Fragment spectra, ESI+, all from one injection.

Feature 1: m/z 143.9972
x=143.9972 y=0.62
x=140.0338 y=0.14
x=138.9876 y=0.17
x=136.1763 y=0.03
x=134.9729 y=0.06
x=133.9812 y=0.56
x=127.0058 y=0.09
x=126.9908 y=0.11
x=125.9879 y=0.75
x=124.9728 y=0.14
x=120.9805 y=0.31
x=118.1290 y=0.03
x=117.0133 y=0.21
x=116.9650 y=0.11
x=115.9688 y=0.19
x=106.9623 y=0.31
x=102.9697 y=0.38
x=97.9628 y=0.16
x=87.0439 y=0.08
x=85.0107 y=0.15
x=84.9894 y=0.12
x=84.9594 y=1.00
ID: Likely inorganic or metal-containing ion. It comes off at 1.1 min.

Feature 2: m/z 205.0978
x=205.0981 y=0.21 precursor
x=192.9570 y=0.05
x=189.0750 y=0.07
x=188.1308 y=0.05
x=188.0697 y=1.00 C11H10NO2+ (NH3 lost)
x=186.9671 y=0.04
x=186.8356 y=0.03
x=182.9706 y=0.06
x=148.9361 y=0.06
x=146.0599 y=0.18 C9H8NO+ (C2H5NO lost)
x=145.0982 y=0.03
x=144.0884 y=0.06
x=133.0845 y=0.07
x=118.0677 y=0.05
ID: Likely Tryptophan, NC(Cc1c[nH]c2ccccc12)C(=O)O (C11H12N2O2, [M+H]+). Class: Indoles and derivatives. A better scan would help confirm this. It comes off at 1.1 min.
Possible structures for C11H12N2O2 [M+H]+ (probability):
Tryptophan, NC(Cc1c[nH]c2ccccc12)C(=O)O, p=72%
not listed, p=28%

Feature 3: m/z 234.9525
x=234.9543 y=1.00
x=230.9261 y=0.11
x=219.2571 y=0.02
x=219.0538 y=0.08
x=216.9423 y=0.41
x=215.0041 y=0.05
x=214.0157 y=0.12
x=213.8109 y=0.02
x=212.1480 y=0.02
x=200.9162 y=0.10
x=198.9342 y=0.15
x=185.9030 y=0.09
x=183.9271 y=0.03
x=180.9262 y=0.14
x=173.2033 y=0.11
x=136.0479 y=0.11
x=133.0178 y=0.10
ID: Likely inorganic or metal-containing ion. A better scan would help confirm this. It comes off at 0.8 min.

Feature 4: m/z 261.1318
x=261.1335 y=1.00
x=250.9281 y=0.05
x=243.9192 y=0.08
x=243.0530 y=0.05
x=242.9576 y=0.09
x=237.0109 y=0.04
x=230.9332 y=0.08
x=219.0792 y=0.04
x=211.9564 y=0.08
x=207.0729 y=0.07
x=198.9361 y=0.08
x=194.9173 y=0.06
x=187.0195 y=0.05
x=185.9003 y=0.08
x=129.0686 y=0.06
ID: Best ion formula, uncertain: C10H22NaO6+. This ion alone may not settle the call. It comes off at 1.0 min.

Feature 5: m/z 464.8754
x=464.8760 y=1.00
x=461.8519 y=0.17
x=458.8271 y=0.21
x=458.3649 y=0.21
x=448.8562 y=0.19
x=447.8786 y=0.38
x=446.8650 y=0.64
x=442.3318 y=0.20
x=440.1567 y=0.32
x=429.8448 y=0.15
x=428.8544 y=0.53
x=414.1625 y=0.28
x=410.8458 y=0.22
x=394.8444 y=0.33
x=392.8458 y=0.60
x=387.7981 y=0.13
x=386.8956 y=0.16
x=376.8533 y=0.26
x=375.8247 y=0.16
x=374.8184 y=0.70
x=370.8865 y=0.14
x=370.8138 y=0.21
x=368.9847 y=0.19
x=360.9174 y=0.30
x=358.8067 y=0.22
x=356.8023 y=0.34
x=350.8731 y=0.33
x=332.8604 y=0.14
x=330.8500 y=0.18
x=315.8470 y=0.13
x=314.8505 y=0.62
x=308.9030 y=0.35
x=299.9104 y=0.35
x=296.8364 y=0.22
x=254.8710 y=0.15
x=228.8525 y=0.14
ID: Losses from the precursor: H2O to 446.8650, 2 H2O to 428.8544, 3 H2O to 410.8458. No confident formula. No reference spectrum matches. It comes off at 1.0 min.

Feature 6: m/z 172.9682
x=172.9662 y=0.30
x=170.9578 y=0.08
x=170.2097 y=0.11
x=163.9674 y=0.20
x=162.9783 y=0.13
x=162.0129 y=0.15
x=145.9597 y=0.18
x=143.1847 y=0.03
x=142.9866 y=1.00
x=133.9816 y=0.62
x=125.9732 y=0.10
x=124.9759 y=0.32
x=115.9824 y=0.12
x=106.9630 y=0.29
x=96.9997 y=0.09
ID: Likely inorganic or metal-containing ion. It comes off at 0.8 min.

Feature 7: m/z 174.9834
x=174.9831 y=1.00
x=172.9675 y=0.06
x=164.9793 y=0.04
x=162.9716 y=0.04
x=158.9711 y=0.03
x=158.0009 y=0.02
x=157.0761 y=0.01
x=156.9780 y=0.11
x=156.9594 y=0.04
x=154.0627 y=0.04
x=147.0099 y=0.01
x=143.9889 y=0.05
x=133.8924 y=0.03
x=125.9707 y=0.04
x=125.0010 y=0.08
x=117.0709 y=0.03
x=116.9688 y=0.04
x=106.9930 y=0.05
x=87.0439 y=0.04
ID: Likely inorganic or metal-containing ion. A better scan would help confirm this. It comes off at 1.0 min.

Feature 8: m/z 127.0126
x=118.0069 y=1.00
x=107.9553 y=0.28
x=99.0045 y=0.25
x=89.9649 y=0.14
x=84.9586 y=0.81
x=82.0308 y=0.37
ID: Likely inorganic or metal-containing ion. A better scan would help confirm this. It comes off at 1.0 min.

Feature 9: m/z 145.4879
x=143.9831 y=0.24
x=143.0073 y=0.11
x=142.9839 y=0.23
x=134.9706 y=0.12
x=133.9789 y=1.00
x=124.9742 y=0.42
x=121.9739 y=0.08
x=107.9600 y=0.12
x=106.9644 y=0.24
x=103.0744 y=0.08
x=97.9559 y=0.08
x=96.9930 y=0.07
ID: Likely inorganic or metal-containing ion. It comes off at 0.9 min.

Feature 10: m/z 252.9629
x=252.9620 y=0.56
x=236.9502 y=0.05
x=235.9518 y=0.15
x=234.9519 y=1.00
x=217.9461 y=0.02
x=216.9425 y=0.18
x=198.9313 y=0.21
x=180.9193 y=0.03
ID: Likely inorganic or metal-containing ion. It comes off at 0.8 min.

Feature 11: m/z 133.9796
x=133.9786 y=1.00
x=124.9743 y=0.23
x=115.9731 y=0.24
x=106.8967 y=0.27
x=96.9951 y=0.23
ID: Likely inorganic or metal-containing ion. A better scan would help confirm this. It comes off at 1.0 min.

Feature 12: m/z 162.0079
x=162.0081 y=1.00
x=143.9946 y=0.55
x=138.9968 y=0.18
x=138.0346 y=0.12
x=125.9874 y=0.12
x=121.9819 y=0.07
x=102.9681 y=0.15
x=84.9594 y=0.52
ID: Likely inorganic or metal-containing ion. It comes off at 1.2 min.

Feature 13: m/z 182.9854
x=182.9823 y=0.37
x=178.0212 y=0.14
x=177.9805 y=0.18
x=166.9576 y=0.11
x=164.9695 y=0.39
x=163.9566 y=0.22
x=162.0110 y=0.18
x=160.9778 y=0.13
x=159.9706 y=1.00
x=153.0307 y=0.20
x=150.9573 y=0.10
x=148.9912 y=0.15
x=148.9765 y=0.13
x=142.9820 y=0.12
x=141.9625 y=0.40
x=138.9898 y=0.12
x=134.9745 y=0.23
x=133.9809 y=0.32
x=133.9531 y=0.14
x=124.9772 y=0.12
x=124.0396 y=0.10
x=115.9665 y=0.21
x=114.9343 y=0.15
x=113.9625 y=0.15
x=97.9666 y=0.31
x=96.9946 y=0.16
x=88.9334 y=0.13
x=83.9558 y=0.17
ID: Likely inorganic or metal-containing ion. A better scan would help confirm this. It comes off at 1.0 min.

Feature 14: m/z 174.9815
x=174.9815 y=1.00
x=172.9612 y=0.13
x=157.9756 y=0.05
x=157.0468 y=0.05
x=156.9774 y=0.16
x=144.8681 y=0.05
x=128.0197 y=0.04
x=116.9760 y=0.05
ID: Likely inorganic or metal-containing ion. A better scan would help confirm this. It comes off at 1.0 min.

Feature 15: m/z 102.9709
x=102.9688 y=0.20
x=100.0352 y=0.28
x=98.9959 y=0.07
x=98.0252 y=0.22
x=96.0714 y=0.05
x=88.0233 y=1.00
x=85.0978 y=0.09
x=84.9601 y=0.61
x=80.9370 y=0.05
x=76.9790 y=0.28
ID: Likely inorganic or metal-containing ion. A better scan would help confirm this. It comes off at 0.8 min.

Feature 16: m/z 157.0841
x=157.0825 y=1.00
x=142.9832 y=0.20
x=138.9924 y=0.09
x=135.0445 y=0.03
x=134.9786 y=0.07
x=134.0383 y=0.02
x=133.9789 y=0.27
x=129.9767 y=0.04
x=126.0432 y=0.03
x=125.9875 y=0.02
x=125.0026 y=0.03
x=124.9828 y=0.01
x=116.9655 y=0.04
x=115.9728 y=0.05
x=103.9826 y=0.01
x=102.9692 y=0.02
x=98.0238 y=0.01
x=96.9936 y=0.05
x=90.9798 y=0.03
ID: Likely inorganic or metal-containing ion. A better scan would help confirm this. It comes off at 0.9 min.

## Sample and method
Organism: Homo sapiens
Instrument: maXis
Study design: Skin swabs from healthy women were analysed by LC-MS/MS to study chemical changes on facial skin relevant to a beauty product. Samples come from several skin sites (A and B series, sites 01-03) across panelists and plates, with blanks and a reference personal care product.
Extract: ethanol-water 1:1
Method: C18 reverse phase, ESI positive, maXis
Material: facial skin swab
Clinical group: healthy
Study: Shiseido skin samples
Accession: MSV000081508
